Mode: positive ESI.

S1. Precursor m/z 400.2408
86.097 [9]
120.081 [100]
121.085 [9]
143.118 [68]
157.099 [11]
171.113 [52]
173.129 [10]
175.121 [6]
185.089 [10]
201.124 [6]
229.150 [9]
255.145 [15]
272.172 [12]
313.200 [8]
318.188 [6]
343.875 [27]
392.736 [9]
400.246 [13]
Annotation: Fragments with one fitting formula: 143.118 C7H15N2O+, 120.081 C8H10N+. Possible markers: 120.081 (phenylalanine immonium). It comes off at 178 s.

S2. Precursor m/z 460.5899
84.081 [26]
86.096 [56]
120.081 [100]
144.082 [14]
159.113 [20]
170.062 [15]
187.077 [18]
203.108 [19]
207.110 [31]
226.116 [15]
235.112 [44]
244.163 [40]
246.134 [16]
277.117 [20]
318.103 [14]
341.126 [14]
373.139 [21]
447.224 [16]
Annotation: Fragments with one fitting formula: 120.081 C8H10N+, 86.096 C5H12N+, 84.081 C5H10N+. Possible markers: 120.081 (phenylalanine immonium), 86.096 (leucine or isoleucine immonium), 84.081 (lysine or pipecolate immonium). It comes off at 209 s.

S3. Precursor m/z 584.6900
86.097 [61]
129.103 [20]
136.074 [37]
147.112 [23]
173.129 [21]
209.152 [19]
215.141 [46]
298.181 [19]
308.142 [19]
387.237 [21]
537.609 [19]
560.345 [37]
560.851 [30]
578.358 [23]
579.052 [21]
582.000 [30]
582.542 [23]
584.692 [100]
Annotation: Fragments with one fitting formula: 147.112 C6H15N2O2+, 129.103 C6H13N2O+. It comes off at 231 s.

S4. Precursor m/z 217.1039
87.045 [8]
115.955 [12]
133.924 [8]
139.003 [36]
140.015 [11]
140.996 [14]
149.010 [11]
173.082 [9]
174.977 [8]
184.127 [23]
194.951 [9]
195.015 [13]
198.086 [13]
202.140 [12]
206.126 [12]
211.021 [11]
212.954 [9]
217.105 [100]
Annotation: Not annotated. It comes off at 292 s.

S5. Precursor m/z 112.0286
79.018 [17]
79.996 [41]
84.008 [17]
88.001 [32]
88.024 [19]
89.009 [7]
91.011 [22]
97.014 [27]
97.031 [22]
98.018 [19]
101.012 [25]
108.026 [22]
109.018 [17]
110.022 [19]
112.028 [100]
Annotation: Unassigned. It comes off at 372 s.

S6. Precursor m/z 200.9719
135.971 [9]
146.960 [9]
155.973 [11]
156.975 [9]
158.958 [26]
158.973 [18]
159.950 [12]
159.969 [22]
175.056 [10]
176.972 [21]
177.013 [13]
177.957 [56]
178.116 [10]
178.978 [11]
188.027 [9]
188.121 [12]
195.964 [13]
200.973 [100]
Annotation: Likely inorganic or metal-containing ion. (p = 0.65). It comes off at 414 s.

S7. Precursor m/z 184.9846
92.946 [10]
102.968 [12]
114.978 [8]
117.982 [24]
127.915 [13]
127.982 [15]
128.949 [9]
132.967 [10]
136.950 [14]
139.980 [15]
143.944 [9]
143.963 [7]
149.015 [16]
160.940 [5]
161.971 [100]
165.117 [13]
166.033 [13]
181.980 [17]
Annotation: Likely inorganic or metal-containing ion. (p = 0.65). It comes off at 559 s.

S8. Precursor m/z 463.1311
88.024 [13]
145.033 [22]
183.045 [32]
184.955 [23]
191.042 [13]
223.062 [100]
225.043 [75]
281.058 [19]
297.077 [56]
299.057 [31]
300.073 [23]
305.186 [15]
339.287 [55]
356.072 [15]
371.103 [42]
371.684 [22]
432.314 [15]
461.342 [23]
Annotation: Ion formula probably C23H22F3N2O3S+. This scan alone may not settle the call. (p = 0.79). It comes off at 568 s.
Peak assignments: 223.062 = C14H9NO2+•; 281.058 = C18H8F3+; 356.072 = C20H13F3NS+

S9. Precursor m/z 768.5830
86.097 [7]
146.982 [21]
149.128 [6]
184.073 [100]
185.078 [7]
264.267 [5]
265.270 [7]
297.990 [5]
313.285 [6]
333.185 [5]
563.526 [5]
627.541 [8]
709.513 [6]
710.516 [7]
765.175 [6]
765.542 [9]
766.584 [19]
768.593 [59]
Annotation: Fragments with one fitting formula: 149.128 C6H17N2O2+, 86.097 C5H12N+. It comes off at 648 s.

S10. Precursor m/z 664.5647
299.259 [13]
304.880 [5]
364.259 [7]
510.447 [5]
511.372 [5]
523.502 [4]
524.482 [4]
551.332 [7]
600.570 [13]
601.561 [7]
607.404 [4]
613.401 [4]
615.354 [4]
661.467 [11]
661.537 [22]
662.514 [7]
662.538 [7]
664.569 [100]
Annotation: Tentative formulas, best first: C37H79NO6P+ 0.12. It comes off at 669 s.

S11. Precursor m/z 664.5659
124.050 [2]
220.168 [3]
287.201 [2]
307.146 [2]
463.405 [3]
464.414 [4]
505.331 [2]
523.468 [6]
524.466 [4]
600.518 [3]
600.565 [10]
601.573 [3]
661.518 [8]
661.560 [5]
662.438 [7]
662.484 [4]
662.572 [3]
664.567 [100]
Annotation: Fragments with one fitting formula: 124.050 C5H6N3O+. It comes off at 792 s.

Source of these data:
Organism or sample type: Mus musculus
Acquired on: maXis
Preparation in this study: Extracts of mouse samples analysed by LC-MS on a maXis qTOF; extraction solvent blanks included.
Run details: model: MUP-uPA; genotype: wild type
Dataset: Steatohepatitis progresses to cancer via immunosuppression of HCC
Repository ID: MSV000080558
